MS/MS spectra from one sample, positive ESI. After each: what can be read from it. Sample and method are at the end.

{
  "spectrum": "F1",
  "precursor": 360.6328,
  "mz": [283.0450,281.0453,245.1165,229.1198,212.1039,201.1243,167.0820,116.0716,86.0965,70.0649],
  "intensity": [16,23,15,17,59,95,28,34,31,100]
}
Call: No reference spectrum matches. No confident formula. By mass alone: 116.0716 C5H10NO2+, 86.0965 C5H12N+, 70.0649 C4H8N+. Possible markers: 86.0965 (leucine or isoleucine immonium), 70.0649 (proline immonium). It comes off at 337 s.

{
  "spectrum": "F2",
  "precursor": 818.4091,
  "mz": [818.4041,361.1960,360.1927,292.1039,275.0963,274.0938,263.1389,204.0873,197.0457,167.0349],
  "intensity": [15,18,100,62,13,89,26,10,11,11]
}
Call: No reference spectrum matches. No confident formula. It comes off at 394 s.

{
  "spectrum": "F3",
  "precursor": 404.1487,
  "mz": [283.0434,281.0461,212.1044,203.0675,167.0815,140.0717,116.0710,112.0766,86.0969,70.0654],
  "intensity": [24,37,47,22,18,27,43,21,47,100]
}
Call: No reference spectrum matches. Tentative formulas, best first: C19H22N3O7+ 0.10. By mass alone: 140.0717 C7H10NO2+, 116.0710 C5H10NO2+, 112.0766 C6H10NO+, 86.0969 C5H12N+, 70.0654 C4H8N+. Possible markers: 86.0969 (leucine or isoleucine immonium), 70.0654 (proline immonium). It comes off at 334 s.

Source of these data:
Source: Burkholderia thailandensis
Instrument: impact II
Study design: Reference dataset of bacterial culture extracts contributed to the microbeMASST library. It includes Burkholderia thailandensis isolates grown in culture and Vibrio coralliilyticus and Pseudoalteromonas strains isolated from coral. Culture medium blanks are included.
Run details: extract: ethyl acetate (100%); material: bacterial culture extract
Accession: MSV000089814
